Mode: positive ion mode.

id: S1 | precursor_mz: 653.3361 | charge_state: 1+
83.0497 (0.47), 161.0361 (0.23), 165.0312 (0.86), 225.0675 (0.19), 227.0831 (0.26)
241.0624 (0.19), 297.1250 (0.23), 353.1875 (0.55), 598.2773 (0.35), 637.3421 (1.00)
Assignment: Fragments with one fitting formula: 83.0497 C5H7O+. Formula: undetermined. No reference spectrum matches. Elutes at 847 s.

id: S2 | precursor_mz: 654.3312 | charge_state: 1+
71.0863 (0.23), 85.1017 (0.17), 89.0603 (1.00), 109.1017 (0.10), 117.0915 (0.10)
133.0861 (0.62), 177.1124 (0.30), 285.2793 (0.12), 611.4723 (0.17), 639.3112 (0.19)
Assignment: Tentatively CC(C)(C)c1ccc(OP2(=O)OCC3(CO2)COP(=O)(Oc2ccc(C(C)(C)C)cc2C(C)(C)C)OC3)c(C(C)(C)C)c1 (C33H50O8P2, [M+NH4]+). This scan alone may not settle the call. Elutes at 853 s.
Assigned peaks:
  639.3112: C32H51NO8P2+•
  285.2793: C18H37O2+
  117.0915: C6H13O2+
  109.1017: C8H13+
  85.1017: C6H13+
  71.0863: C5H11+
Ranked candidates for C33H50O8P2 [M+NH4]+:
  CC(C)(C)c1ccc(OP2(=O)OCC3(CO2)COP(=O)(Oc2ccc(C(C)(C)C)cc2C(C)(C)C)OC3)c(C(C)(C)C)c1 (57%)
  none of these (43%)

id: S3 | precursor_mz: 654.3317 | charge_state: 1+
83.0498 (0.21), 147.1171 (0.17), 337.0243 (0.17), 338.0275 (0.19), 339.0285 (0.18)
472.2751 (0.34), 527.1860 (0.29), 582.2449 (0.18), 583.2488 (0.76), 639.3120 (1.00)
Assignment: Ion formula probably C33H54NO8P2+. This scan alone may not settle the call. Elutes at 819 s.
Assigned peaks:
  639.3120: C32H51NO8P2+•
  583.2488: C28H43NO8P2+•
  527.1860: C24H35NO8P2+•
  472.2751: C24H44NO4P2+
  338.0275: C18H12O3P2+•
  337.0243: C11H15O8P2+
  147.1171: C11H15+
  83.0498: C5H7O+

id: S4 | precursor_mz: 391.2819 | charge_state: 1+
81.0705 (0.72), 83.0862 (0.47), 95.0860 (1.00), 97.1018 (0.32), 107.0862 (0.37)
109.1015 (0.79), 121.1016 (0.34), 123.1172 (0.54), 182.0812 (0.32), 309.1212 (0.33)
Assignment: Fragments with one fitting formula: 123.1172 C9H15+, 121.1016 C9H13+, 109.1015 C8H13+, 107.0862 C8H11+, 97.1018 C7H13+, 95.0860 C7H11+, 83.0862 C6H11+, 81.0705 C6H9+. Candidate ion formulas, none certain: C22H40NaO4+ 0.12. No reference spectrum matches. Elutes at 828 s.

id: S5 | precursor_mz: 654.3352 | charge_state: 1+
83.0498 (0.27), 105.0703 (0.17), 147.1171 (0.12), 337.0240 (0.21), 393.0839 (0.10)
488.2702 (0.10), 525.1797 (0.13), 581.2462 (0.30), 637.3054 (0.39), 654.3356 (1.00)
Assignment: Fragments with one fitting formula: 147.1171 C11H15+, 105.0703 C8H9+, 83.0498 C5H7O+. Formula: undetermined. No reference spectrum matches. Elutes at 833 s.

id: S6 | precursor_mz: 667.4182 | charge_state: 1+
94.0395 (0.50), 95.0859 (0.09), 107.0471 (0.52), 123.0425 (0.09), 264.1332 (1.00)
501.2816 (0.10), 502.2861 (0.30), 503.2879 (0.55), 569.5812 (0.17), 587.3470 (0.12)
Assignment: Ion formula probably C38H60NaO8+. This scan alone may not settle the call. Elutes at 845 s.
Assigned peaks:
  123.0425: C5H8NaO2+
  107.0471: C5H8NaO+
  95.0859: C7H11+

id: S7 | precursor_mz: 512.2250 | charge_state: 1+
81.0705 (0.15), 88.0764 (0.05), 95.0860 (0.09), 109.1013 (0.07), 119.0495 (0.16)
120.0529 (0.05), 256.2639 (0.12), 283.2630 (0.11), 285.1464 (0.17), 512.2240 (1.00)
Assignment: C26H35NNaO8+; most likely C26H35NO8 as [M+Na]+. No structure assigned. This scan alone may not settle the call. Elutes at 833 s.
Assigned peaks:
  512.2240: precursor
  285.1464: C16H22NaO3+
  119.0495: C8H7O+
  109.1013: C8H13+
  95.0860: C7H11+
  88.0764: C4H10NO+
  81.0705: C6H9+

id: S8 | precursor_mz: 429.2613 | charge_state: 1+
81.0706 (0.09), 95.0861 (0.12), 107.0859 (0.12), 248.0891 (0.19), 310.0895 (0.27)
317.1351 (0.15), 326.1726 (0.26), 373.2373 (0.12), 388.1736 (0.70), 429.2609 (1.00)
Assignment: The ion is C24H38NaO5+. This scan alone may not settle the call. Elutes at 830 s.

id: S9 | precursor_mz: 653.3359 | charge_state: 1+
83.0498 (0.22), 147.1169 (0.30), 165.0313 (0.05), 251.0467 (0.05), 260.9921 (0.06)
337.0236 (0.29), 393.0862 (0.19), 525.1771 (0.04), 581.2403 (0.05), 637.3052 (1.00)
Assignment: Fragments with one fitting formula: 147.1169 C11H15+, 83.0498 C5H7O+. Formula: undetermined. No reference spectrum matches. Elutes at 849 s.

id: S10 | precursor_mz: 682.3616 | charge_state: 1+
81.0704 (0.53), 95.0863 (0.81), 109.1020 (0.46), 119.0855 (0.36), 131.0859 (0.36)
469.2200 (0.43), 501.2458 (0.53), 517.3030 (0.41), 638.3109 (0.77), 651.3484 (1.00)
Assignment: Ion formula probably C35H56NO10S+. Elutes at 857 s.

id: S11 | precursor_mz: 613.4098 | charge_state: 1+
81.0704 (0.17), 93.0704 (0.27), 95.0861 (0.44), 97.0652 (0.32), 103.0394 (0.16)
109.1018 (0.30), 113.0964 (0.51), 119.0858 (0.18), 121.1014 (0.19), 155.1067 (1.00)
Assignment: Ion formula probably C37H57O7+. Elutes at 844 s.
Assigned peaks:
  155.1067: C9H15O2+
  121.1014: C9H13+
  119.0858: C9H11+
  113.0964: C7H13O+
  109.1018: C8H13+
  103.0394: C4H7O3+
  97.0652: C6H9O+
  95.0861: C7H11+
  93.0704: C7H9+
  81.0704: C6H9+

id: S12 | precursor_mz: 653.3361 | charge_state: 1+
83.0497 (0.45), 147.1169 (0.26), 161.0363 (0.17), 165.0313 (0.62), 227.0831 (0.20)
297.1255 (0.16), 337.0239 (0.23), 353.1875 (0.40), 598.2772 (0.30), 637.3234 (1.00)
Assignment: Fragments with one fitting formula: 147.1169 C11H15+, 83.0497 C5H7O+. Formula: undetermined. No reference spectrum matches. Elutes at 848 s.

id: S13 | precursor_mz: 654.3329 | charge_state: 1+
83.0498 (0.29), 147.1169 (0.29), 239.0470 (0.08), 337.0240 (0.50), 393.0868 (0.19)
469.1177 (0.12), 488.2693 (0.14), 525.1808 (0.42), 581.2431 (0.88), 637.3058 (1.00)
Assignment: Tentatively CC(C)(C)c1ccc(OP2(=O)OCC3(CO2)COP(=O)(Oc2ccc(C(C)(C)C)cc2C(C)(C)C)OC3)c(C(C)(C)C)c1 (C33H50O8P2, [M+NH4]+). Class: Organic phosphoric acids and derivatives. Elutes at 824 s.
Assigned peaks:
  637.3058: C33H51O8P2+
  581.2431: C29H43O8P2+
  525.1808: C25H35O8P2+
  488.2693: C24H44NO5P2+
  469.1177: C21H27O8P2+
  393.0868: C15H23O8P2+
  337.0240: C11H15O8P2+
  239.0470: C11H12O4P+
  147.1169: C11H15+
  83.0498: C5H7O+
Ranked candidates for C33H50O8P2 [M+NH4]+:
  CC(C)(C)c1ccc(OP2(=O)OCC3(CO2)COP(=O)(Oc2ccc(C(C)(C)C)cc2C(C)(C)C)OC3)c(C(C)(C)C)c1 (64%)
  none of these (36%)

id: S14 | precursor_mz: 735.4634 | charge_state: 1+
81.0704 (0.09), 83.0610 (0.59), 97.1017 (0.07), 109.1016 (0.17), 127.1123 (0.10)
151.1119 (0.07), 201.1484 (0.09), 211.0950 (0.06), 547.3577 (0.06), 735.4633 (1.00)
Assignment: Fragments with one fitting formula: 151.1119 C10H15O+, 127.1123 C8H15O+, 109.1016 C8H13+, 97.1017 C7H13+, 83.0610 C4H7N2+, 81.0704 C6H9+. Formula: undetermined. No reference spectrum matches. Elutes at 848 s.

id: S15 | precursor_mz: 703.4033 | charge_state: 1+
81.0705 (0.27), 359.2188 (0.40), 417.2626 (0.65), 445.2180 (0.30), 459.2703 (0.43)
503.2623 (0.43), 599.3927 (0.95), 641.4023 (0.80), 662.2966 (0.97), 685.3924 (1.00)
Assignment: Ion formula probably C37H60NaO11+. Another ion of the same compound would help confirm this. Elutes at 850 s.
Assigned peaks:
  685.3924: C37H58NaO10+
  641.4023: C36H58NaO8+
  599.3927: C34H56NaO7+
  503.2623: C26H40NaO8+
  417.2626: C23H38NaO5+
  81.0705: C6H9+

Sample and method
Source given for the study: Streptomyces
Acquired on: Q Exactive
Study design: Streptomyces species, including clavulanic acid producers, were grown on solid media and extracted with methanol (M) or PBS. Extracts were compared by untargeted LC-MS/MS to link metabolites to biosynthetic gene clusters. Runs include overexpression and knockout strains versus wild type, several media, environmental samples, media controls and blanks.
Extract: methanol
Data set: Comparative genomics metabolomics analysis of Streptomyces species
